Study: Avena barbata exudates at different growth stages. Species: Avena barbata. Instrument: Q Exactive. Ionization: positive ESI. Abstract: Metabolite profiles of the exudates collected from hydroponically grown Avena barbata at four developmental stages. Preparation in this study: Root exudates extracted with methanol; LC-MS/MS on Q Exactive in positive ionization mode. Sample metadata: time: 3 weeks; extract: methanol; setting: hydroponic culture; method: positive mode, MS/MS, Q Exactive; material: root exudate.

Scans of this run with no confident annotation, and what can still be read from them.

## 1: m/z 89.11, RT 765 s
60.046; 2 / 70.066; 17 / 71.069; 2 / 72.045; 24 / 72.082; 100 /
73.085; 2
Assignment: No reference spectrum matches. No confident formula. Low-mass fragments fit 72.082 C4H10N+.

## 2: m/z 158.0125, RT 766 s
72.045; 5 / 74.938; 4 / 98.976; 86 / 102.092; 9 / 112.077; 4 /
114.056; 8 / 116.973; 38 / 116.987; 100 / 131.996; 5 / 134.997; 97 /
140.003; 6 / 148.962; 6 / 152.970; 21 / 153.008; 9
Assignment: Reads as inorganic or metal-containing ion. Estimated probability 0.80.

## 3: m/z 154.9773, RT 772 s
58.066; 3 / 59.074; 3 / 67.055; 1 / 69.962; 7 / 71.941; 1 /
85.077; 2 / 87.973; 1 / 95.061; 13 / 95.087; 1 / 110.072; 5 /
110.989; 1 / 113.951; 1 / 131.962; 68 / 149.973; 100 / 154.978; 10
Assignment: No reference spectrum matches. No confident formula.

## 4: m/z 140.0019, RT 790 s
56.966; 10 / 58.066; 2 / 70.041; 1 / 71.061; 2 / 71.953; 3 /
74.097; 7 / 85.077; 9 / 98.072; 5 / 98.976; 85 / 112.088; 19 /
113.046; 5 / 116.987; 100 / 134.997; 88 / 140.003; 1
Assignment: Reads as inorganic or metal-containing ion. Estimated probability 0.80.

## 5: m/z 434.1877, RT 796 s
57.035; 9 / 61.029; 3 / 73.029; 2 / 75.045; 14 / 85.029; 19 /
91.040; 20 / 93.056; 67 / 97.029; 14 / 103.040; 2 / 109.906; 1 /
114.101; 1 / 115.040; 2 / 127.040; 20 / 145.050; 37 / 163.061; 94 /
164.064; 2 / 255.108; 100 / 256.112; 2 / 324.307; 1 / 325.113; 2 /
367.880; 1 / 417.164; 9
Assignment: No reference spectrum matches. No confident formula. Low-mass fragments fit 127.040 C6H7O3+, 97.029 C5H5O2+, 93.056 C3H9O3+, 91.040 C3H7O3+, 85.029 C4H5O2+, 75.045 C3H7O2+.

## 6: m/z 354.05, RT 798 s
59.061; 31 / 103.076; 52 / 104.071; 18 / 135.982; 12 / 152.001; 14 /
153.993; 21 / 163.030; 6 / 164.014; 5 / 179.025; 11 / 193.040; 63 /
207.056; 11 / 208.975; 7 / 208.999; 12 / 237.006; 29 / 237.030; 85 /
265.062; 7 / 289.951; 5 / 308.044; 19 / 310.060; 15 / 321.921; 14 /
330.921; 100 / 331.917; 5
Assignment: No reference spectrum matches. No confident formula. Low-mass fragments fit 104.071 C4H10NO2+, 103.076 C5H11O2+, 59.061 C2H7N2+.

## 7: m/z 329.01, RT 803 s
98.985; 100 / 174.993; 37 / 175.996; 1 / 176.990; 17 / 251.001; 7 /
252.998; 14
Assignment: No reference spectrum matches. No confident formula.

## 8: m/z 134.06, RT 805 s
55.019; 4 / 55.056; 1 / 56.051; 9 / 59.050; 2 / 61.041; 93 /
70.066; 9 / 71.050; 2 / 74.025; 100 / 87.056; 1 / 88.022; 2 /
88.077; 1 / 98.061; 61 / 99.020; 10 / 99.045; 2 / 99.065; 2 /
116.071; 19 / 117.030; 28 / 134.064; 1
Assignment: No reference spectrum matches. No confident formula. Low-mass fragments fit 98.061 C5H8NO+, 70.066 C4H8N+.

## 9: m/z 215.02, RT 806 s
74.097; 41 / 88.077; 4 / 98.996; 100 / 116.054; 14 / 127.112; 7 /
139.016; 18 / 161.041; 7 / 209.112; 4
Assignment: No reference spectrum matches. No confident formula.

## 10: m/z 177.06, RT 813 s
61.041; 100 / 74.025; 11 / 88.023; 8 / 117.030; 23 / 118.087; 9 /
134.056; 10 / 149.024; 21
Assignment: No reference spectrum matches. No confident formula.

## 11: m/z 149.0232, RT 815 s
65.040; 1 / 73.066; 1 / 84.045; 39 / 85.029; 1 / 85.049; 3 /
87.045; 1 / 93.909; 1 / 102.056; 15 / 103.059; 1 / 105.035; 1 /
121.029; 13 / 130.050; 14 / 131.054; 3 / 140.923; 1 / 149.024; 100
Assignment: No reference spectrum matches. No confident formula. Low-mass fragments fit 102.056 C4H8NO2+, 84.045 C4H6NO+. Commonly read as 84.045 (glutamate or glutamine fragment), though other structures fit.

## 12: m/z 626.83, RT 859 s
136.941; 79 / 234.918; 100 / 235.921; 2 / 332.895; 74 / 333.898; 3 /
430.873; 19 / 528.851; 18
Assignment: Reads as inorganic or metal-containing ion. Estimated probability 0.80.

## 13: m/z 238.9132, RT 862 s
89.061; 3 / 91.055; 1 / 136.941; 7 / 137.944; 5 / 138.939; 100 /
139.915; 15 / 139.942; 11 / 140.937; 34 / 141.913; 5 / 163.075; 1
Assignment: Reads as inorganic or metal-containing ion. Estimated probability 0.80.

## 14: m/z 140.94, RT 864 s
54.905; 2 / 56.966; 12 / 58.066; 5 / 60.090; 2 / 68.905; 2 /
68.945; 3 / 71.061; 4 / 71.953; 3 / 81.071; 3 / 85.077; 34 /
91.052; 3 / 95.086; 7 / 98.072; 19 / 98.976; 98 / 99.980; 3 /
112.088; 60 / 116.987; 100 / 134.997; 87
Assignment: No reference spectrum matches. No confident formula.

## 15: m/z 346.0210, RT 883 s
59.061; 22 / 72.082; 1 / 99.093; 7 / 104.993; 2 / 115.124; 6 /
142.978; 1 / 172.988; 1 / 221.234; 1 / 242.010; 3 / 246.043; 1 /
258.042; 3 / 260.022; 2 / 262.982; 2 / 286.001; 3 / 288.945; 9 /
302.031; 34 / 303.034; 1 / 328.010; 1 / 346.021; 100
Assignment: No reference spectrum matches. No confident formula. Low-mass fragments fit 115.124 C6H15N2+, 99.093 C5H11N2+, 59.061 C2H7N2+.

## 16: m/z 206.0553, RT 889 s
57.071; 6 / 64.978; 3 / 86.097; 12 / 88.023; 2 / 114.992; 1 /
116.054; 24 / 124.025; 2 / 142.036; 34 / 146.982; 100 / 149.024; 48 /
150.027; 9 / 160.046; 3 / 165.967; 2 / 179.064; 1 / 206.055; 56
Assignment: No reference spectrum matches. No confident formula.

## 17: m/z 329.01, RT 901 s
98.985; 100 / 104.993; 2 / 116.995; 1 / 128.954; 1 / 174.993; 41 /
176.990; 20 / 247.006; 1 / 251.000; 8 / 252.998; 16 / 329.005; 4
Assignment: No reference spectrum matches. No confident formula.

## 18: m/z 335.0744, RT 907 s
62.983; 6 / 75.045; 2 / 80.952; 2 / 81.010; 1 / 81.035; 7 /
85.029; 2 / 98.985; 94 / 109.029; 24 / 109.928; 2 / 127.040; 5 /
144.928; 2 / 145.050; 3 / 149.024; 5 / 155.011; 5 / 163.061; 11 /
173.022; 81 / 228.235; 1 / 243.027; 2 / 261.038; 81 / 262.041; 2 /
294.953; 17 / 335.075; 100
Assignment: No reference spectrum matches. No confident formula. Low-mass fragments fit 127.040 C6H7O3+, 109.029 C6H5O2+, 81.035 C5H5O+.

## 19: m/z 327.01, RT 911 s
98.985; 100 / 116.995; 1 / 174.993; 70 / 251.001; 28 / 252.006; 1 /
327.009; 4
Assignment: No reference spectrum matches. No confident formula.

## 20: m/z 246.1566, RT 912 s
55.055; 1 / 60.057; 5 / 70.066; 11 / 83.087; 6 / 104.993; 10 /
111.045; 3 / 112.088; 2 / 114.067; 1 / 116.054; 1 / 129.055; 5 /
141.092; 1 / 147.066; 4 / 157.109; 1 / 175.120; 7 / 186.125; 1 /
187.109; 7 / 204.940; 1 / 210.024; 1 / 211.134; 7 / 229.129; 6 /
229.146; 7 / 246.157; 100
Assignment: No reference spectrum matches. No confident formula.

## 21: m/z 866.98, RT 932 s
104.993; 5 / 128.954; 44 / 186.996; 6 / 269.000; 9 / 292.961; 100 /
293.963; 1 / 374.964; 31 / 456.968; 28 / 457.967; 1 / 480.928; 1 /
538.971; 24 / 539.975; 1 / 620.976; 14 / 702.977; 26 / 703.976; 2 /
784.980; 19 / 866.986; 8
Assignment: Likely salt cluster ion: C16H26N2O23Na11+. Estimated probability 0.78.

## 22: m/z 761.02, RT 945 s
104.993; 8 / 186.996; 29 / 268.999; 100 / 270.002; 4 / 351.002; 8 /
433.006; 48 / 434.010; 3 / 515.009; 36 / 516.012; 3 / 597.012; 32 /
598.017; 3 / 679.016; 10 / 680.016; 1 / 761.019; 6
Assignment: Likely salt cluster ion: C18H27O18Na10+. Estimated probability 0.63.
